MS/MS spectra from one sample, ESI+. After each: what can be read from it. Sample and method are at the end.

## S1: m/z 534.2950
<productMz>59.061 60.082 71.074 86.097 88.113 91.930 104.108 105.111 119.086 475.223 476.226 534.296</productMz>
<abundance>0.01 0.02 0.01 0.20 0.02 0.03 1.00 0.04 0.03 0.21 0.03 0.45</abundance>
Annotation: Probably LPC 16:0, C24H50NO7P, as [M+K]+. RT 3.9 min.
Peak assignments: 86.097 C5H12N+ | 104.108 C5H14NO+ | 475.223 C21H41KO7P+ loss of C3H9N | 534.296 C24H50KNO7P+ precursor

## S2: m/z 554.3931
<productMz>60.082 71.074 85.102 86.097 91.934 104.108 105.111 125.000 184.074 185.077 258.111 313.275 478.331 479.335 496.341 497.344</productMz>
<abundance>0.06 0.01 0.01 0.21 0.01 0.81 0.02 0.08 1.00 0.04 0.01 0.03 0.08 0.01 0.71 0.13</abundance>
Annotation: Ion C26H57N3O7P+, likely [M+NH4]+ of C26H53N2O7P; structure open. RT 3.9 min.
Peak assignments: 60.082 C3H10N+ | 86.097 C5H12N+ | 104.108 C5H14NO+ | 478.331 C24H49NO6P+ loss of C2H8N2O | 496.341 C24H51NO7P+ loss of C2H6N2

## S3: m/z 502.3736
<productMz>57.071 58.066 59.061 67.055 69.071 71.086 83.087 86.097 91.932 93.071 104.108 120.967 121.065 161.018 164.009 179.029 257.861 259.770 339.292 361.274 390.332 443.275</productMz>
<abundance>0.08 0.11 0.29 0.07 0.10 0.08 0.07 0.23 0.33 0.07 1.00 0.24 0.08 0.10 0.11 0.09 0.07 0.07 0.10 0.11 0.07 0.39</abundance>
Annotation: Best ion formula, uncertain: C27H52NO7+. This scan alone may not settle the call. RT 4.0 min.
Peak assignments: 57.071 C4H9+ | 67.055 C5H7+ | 69.071 C5H9+ | 71.086 C5H11+ | 83.087 C6H11+ | 93.071 C7H9+ | 121.065 C8H9O+ | 339.292 C21H39O3+

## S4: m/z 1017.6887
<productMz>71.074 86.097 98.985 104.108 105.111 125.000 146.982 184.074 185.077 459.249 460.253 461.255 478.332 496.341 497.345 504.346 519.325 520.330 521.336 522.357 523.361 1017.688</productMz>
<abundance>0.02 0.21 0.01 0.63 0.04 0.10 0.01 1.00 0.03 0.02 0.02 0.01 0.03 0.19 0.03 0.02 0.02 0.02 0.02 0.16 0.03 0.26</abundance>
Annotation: Small ions: 104.108 C5H14NO+, 86.097 C5H12N+. No formula scored well. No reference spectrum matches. RT 3.9 min.

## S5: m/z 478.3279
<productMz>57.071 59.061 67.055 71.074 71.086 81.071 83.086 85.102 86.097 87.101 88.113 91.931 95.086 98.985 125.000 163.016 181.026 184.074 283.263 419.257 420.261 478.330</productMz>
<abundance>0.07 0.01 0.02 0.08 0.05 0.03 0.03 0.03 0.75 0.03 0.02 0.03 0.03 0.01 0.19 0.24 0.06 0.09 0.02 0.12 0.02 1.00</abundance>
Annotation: Probably LPC 16:0, C24H50NO7P, as [M+H-H2O]+. RT 3.9 min.
Peak assignments: 57.071 C4H9+ | 71.086 C5H11+ | 81.071 C6H9+ | 86.097 C5H12N+ | 95.086 C7H11+ | 125.000 C2H6O4P+ | 163.016 C5H8O4P+ | 181.026 C5H10O5P+ | 419.257 C21H40O6P+ loss of C3H9N | 478.330 C24H49NO6P+ precursor

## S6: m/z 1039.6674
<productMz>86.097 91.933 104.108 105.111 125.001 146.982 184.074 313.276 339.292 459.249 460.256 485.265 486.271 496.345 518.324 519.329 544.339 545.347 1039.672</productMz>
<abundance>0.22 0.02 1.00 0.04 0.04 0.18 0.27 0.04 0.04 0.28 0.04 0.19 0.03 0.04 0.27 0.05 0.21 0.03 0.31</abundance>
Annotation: Probably LPC 18:2, C26H50NO7P, as [2M+H]+. Another ion of the same compound would help confirm this. RT 3.9 min.
Peak assignments: 86.097 C5H12N+ | 104.108 C5H14NO+ | 125.001 C2H6O4P+ | 1039.672 C52H101N2O14P2+ precursor

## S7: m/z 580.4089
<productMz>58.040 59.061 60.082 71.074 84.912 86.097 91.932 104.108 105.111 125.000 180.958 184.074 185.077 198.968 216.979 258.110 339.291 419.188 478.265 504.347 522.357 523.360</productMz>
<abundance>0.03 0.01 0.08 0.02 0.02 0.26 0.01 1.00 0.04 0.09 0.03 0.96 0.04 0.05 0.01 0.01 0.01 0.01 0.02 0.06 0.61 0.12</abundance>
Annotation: Best ion formula, uncertain: C28H59N3O7P+. Class: Glycerophospholipids. RT 4.0 min.
Peak assignments: 60.082 C3H10N+ | 86.097 C5H12N+ | 104.108 C5H14NO+ | 125.000 C2H6O4P+ | 504.347 C26H51NO6P+ loss of C2H8N2O | 522.357 C26H53NO7P+ loss of C2H6N2

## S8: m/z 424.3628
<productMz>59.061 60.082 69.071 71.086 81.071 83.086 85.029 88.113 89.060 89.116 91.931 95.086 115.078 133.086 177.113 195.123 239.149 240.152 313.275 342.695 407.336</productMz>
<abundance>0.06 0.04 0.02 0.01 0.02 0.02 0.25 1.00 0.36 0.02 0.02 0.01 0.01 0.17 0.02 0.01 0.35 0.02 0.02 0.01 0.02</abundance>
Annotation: Best ion formula, uncertain: C22H50NO6+. Class: Organooxygen compounds. RT 3.9 min.
Peak assignments: 85.029 C4H5O2+ | 239.149 C10H23O6+

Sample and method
Organism: Homo sapiens
MS platform: Q-Exactive
Preparation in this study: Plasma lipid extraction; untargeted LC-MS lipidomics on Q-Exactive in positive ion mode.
Clinical group: normal control
Method: positive mode LC-MS, Q-Exactive
Material: plasma
Data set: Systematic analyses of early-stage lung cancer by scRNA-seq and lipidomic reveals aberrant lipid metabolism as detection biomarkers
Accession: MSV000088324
